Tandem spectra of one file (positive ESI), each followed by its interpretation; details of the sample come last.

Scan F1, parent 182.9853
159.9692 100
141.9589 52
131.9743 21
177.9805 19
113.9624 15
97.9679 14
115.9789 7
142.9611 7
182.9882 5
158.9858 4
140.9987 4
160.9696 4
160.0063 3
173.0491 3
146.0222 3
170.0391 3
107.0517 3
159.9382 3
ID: Reads as inorganic or metal-containing ion. Estimated probability 0.80. tR 1.0 min.

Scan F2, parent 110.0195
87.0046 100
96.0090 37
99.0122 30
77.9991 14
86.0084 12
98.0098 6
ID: Likely magnesium adduct ion: MgC2H7O2Na+. Estimated probability 0.81. tR 0.9 min.

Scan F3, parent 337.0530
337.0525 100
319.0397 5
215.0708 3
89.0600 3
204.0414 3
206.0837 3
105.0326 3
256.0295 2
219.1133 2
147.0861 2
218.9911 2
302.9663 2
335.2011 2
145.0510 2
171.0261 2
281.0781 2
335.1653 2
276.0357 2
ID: Composition C13H14NaO9+; not identified further. This ion alone may not settle the call. tR 1.2 min.

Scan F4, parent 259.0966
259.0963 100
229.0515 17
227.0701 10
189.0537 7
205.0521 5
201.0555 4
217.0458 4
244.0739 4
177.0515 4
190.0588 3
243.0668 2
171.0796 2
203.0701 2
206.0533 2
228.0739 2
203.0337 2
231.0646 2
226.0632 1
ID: C15H15O4+; most likely C15H14O4 as [M+H]+. No structure assigned. This scan alone may not settle the call. Estimated probability 0.78. tR 0.9 min.
Structure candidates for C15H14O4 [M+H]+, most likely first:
  Ptaeroxylin, CC1=CCc2c(cc3oc(C)cc(=O)c3c2O)OC1, p=0.28
  C=C(C)C1OC1c1cc2ccc(=O)oc2cc1OC, p=0.03
  none of these, p=0.69

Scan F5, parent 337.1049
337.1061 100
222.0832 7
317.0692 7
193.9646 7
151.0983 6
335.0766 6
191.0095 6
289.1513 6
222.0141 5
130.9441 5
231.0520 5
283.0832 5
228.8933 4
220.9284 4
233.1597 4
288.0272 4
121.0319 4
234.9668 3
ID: Composition C18H18NaO5+; not identified further. This ion alone may not settle the call. tR 1.1 min.

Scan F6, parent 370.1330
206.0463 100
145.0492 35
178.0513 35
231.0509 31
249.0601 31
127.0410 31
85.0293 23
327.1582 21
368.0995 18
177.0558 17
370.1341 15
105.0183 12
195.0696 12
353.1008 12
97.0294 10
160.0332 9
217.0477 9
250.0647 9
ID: Fragments: 249.0601 C9H13O8+, 206.0463 C10H8NO4+, 178.0513 C9H8NO3+, 177.0558 C10H9O3+, 145.0492 C6H9O4+, 85.0293 C4H5O2+. Ion formula probably C13H24NO11+. Estimated probability 0.51. tR 1.3 min.

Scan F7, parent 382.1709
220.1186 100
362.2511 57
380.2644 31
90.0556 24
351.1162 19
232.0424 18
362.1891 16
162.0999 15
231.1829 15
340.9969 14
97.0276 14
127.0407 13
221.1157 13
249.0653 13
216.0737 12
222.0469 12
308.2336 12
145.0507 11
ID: Composition C15H28NO10+; not identified further. This scan alone may not settle the call. tR 1.3 min.

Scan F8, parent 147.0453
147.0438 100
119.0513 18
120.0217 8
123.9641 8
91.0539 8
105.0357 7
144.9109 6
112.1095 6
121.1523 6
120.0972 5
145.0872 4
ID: Composition C9H7O2+; not identified further. This scan alone may not settle the call. tR 1.2 min.

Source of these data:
Source: Citrus sinensis
Mass spectrometer: maXis 4G
Preparation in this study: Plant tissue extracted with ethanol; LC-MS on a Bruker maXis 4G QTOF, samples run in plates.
Sample metadata: genotype: rootstock: Swingle; material: Leaf; strain: Hamlin; hlb disease rating: 1; health: Survivor
Data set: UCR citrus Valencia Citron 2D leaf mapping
